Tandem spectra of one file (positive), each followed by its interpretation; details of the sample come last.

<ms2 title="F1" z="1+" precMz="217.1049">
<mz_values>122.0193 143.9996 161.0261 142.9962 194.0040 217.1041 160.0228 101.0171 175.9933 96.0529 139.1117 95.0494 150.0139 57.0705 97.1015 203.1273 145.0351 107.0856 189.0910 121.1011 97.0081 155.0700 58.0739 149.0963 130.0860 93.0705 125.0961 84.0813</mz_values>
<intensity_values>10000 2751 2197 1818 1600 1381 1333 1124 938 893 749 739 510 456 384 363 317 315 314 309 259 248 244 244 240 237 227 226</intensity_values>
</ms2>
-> Formula: undetermined. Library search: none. Retention time: 0.8 min.

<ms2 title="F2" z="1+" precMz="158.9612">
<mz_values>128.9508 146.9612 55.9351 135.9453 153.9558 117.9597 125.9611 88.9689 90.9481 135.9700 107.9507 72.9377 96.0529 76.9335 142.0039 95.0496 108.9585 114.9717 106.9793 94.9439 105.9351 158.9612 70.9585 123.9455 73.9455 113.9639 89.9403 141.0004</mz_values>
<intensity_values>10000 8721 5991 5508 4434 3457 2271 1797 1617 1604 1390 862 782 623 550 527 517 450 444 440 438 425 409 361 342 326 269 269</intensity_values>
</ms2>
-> Reads as inorganic or metal-containing ion. (p = 0.80). Retention time: 0.9 min.

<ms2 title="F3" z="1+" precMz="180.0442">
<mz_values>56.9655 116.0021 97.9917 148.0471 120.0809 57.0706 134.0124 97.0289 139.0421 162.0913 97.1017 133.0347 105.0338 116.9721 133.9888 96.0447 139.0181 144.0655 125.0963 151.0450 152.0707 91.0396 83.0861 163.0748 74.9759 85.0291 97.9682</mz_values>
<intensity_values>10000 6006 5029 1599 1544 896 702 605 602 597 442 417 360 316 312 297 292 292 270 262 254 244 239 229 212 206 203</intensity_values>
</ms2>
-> Reads as calcium adduct ion (CaC6H10N3O+). (p = 0.77). Retention time: 0.9 min.

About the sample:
Source given for the study: environmental samples
Sample metadata: method: laboratory 8; extract: PPL solid-phase extraction; material: algae extract
Dataset: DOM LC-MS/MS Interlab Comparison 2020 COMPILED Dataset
